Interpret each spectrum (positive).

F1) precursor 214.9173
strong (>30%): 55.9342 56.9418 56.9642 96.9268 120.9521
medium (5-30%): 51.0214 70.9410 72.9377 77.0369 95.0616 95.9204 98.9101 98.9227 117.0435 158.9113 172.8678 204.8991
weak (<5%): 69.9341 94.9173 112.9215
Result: Likely inorganic or metal-containing ion. Estimated probability 0.80. tR 15.2 min.

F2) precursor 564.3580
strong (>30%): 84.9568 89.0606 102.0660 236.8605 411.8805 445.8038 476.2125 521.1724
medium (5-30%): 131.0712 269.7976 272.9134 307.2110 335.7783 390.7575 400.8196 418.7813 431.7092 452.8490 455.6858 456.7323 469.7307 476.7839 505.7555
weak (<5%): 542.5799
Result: Composition C24H54NO13+; not identified further. This scan alone may not settle the call. Much of the strong signal is not assigned to this ion. tR 15.2 min.

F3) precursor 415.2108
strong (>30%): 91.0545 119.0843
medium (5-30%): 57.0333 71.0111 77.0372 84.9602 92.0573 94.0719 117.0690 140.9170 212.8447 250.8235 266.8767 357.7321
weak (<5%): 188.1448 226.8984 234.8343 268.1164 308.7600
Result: Composition C24H31O6+; not identified further. This scan alone may not settle the call. tR 15.2 min.

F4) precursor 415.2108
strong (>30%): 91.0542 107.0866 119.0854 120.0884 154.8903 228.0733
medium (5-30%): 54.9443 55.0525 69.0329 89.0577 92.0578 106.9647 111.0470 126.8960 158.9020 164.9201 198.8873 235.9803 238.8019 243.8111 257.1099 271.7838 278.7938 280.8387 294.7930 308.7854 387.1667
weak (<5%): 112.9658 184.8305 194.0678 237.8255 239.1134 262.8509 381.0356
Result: Tentative composition C24H31O6+. Much of the strong signal is not assigned to this ion. tR 15.2 min.

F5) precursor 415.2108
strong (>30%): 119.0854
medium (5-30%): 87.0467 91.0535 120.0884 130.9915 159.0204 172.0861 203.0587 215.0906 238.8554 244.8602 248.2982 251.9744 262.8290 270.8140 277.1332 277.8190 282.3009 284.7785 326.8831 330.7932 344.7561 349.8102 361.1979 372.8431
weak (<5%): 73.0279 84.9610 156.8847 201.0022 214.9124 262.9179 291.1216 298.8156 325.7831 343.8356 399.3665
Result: Ion C24H31O6+, likely [M+H]+ of C24H30O6; structure open. Much of the strong signal is not assigned to this ion. tR 15.2 min.

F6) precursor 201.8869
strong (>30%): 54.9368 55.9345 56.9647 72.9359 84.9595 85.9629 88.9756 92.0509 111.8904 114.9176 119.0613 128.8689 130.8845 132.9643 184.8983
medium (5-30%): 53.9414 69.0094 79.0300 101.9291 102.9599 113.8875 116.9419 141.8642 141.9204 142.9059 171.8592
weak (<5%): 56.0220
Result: Likely inorganic or metal-containing ion. Estimated probability 0.65. tR 15.2 min.

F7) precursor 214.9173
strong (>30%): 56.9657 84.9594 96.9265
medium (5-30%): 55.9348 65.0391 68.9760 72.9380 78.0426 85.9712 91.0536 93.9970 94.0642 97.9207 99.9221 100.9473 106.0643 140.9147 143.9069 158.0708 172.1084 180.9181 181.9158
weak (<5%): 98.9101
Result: Likely inorganic or metal-containing ion. Estimated probability 0.65. tR 15.2 min.

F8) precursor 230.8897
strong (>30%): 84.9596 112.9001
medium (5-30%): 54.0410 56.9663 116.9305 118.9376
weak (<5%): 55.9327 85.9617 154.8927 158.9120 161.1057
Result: Likely inorganic or metal-containing ion. Estimated probability 0.80. tR 15.2 min.

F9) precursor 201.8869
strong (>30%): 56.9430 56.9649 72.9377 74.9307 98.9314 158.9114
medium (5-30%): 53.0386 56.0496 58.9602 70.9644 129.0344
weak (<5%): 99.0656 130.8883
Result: Likely inorganic or metal-containing ion. Estimated probability 0.65. tR 15.2 min.

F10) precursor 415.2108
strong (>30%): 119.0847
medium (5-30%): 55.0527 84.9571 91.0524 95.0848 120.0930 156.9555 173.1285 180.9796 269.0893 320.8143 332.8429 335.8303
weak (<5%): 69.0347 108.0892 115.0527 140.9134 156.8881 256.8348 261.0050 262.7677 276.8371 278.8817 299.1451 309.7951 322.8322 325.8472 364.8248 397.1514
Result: Tentative composition C24H31O6+. Estimated probability 0.81. tR 15.2 min.
Annotated peaks: 119.0847 C9H11+ | 95.0848 C7H11+

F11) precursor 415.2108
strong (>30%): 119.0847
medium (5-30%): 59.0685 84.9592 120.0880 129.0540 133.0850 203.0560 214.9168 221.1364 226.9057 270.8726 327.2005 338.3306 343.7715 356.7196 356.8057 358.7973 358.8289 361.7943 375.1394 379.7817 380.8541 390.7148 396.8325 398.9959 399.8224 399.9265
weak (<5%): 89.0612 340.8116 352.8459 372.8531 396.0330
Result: Tentative composition C24H31O6+. Estimated probability 0.66. tR 15.2 min.
Annotated peaks: 203.0560 C8H11O6+ | 129.0540 C6H9O3+ | 119.0847 C9H11+
Ranked candidates: Schizandrin, COc1cc2c(c(OC)c1OC)-c1c(cc(OC)c(OC)c1OC)CC(C)(O)C(C)C2 as [M+H-H2O]+, p=0.24 | Dimethyldibenzylidene sorbitol, Cc1ccc(C2OC3COC(c4ccc(C)c(C)c4)OC3C(C(O)CO)O2)cc1C as [M+H]+, p=0.03 | other, p=0.73

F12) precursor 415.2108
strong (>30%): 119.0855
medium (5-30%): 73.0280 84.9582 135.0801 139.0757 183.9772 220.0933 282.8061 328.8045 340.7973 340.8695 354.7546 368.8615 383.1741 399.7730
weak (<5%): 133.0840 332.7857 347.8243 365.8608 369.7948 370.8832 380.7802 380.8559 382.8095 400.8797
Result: Tentatively Dimethyldibenzylidene sorbitol, Cc1ccc(C2OC3COC(c4ccc(C)c(C)c4)OC3C(C(O)CO)O2)cc1C or a related isomer (C24H30O6, [M+H]+). Estimated probability 0.64. tR 15.2 min.
Annotated peaks: 139.0757 C8H11O2+ | 135.0801 C9H11O+ | 119.0855 C9H11+ | 73.0280 C3H5O2+
Ranked candidates: Dimethyldibenzylidene sorbitol, Cc1ccc(C2OC3COC(c4ccc(C)c(C)c4)OC3C(C(O)CO)O2)cc1C as [M+H]+, p=0.21 | CCc1ccc(C2OC3COC(c4ccc(CC)cc4)OC3C(C(O)CO)O2)cc1 as [M+H]+, p=0.17 | Schizandrin, COc1cc2c(c(OC)c1OC)-c1c(cc(OC)c(OC)c1OC)CC(C)(O)C(C)C2 as [M+H-H2O]+, p=0.13 | other, p=0.49

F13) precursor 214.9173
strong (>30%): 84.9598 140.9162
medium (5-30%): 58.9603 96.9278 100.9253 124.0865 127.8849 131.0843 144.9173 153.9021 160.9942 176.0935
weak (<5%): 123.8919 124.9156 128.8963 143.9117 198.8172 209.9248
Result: Likely inorganic or metal-containing ion. Estimated probability 0.80. tR 15.2 min.

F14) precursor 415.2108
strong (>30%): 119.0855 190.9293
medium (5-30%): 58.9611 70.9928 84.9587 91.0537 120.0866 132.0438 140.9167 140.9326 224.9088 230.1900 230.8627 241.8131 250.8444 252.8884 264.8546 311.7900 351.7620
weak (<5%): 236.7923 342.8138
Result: Composition C24H31O6+; not identified further. This scan alone may not settle the call. Much of the strong signal is not assigned to this ion. tR 15.2 min.

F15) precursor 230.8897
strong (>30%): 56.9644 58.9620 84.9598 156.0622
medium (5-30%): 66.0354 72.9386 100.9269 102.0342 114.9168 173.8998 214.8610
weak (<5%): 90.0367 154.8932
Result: Likely inorganic or metal-containing ion. Estimated probability 0.65. tR 15.2 min.

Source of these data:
Instrument: 6545 Q-TOF LC/MS
Study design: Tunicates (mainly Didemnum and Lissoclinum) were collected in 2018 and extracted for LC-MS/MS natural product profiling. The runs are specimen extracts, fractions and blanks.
Run type: blank
Method: Agilent 6545 Q-TOF LC/MS
Project: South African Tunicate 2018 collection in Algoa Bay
